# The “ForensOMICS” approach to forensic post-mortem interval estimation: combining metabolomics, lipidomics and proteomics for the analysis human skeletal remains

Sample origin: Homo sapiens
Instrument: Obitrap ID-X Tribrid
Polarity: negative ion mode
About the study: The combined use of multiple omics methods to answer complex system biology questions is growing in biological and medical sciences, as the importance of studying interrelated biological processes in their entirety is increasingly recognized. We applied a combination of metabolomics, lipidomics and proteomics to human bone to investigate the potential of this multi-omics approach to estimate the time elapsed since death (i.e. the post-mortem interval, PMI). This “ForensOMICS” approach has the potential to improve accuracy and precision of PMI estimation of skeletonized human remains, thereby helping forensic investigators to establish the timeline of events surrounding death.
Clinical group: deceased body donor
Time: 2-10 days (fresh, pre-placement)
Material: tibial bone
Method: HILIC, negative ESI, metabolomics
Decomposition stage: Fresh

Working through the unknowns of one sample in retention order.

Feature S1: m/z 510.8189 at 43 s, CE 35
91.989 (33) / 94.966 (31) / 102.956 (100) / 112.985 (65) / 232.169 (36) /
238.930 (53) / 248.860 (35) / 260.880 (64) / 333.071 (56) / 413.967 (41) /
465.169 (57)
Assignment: Likely inorganic or metal-containing ion. (p = 0.65) The spectrum may be mixed.

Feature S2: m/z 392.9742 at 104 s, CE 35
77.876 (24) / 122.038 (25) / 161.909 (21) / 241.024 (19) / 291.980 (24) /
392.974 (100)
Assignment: Likely inorganic or metal-containing ion. (p = 0.65)

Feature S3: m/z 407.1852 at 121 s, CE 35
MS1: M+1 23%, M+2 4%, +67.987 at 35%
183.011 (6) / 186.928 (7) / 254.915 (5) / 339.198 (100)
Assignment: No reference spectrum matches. Tentative formulas, best first: C22H28FO6-, score 0.11.

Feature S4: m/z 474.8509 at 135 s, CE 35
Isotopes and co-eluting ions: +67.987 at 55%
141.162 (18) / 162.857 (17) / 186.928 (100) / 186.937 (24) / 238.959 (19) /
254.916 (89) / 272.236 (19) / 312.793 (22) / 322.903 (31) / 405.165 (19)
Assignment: Likely inorganic or metal-containing ion. (p = 0.65)

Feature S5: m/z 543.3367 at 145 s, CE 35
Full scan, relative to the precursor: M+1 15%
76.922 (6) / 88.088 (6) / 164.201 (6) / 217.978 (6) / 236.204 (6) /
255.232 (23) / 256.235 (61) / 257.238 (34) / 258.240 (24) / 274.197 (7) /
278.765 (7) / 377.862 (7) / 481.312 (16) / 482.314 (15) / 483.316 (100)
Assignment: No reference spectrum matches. Formula: undetermined. Precursor loses C2H4O2 to 483.316.

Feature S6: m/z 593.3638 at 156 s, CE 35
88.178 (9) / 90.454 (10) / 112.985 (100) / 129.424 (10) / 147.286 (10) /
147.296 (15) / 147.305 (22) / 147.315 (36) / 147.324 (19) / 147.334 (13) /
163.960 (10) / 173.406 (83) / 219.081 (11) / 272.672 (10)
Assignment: Tentative composition C31H52F3O7-. Another ion of the same compound would help confirm this. Some main peaks are unassigned, so the spectrum may be mixed.

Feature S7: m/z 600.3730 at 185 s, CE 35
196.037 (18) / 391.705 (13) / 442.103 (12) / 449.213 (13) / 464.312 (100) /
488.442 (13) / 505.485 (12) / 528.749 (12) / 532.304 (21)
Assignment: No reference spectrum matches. Tentative formulas, best first: C31H54NO10-, score 0.41. The spectrum may be mixed.

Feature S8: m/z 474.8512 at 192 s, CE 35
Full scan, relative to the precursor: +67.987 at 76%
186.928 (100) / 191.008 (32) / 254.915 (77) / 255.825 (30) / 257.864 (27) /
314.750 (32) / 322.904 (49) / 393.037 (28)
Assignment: Likely inorganic or metal-containing ion. (p = 0.65)

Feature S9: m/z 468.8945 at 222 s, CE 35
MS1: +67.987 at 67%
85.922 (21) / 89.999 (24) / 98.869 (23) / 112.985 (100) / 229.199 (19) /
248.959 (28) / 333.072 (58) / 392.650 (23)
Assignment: Likely inorganic or metal-containing ion. (p = 0.65)

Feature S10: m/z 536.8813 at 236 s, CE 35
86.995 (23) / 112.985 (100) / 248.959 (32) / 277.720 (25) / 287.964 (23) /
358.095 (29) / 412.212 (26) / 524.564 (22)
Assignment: Likely inorganic or metal-containing ion. (p = 0.65) The spectrum may be mixed.

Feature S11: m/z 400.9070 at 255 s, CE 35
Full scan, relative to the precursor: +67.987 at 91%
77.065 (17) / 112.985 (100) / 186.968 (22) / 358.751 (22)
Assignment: Likely inorganic or metal-containing ion. (p = 0.65)

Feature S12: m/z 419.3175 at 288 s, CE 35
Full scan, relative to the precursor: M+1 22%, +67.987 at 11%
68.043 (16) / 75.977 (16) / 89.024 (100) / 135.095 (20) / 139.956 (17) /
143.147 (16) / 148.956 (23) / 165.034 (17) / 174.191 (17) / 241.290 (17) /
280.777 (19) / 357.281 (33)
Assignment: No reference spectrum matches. Tentative formulas, best first: C26H43O4-, score 0.66. If right, neutral C26H44O4, [M-H]-. If C26H43O4-: fragments: 357.281 C24H37O2-, 241.290 C17H37-, 89.024 C3H5O3-.

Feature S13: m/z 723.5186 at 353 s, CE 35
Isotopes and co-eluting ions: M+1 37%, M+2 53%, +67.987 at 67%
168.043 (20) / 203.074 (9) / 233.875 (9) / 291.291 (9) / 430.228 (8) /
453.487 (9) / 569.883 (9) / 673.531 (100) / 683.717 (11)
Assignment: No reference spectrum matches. Tentative formulas, best first: C38H77ClN2O6P-, score 0.16.

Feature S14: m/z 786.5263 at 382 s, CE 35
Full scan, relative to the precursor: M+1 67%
101.059 (17) C5H9O2- / 101.063 (18) / 121.920 (20) / 126.151 (21) / 149.838 (23) /
185.206 (29) / 283.263 (100) C18H35O2- / 307.339 (27) C22H43- / 473.171 (29) / 539.579 (32) /
699.492 (78) C39H72O8P- (C3H5NO2 lost) / 786.531 (74) precursor
Assignment: Tentatively the lipid PS 36:2 (C42H78NO10P, [M-H]-). (p = 0.69)

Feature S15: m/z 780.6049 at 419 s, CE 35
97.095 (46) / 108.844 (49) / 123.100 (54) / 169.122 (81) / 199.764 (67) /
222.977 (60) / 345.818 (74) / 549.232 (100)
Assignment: Tentative composition C46H83O9-. What was isolated is the M+1 isotope of that ion.

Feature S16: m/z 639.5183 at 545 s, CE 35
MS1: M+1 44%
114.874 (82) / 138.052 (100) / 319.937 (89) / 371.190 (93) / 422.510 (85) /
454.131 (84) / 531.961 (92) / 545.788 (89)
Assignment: Likely inorganic or metal-containing ion. (p = 0.65)

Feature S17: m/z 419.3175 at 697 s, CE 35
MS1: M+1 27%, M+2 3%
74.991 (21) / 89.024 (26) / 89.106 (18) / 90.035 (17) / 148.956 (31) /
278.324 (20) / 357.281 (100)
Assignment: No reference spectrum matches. Formula: undetermined.

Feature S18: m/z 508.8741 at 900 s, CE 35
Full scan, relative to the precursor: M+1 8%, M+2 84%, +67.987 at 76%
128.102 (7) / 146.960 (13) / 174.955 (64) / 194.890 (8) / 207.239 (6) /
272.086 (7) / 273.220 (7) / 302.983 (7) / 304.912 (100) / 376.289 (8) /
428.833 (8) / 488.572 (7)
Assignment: Likely inorganic or metal-containing ion. (p = 0.80)
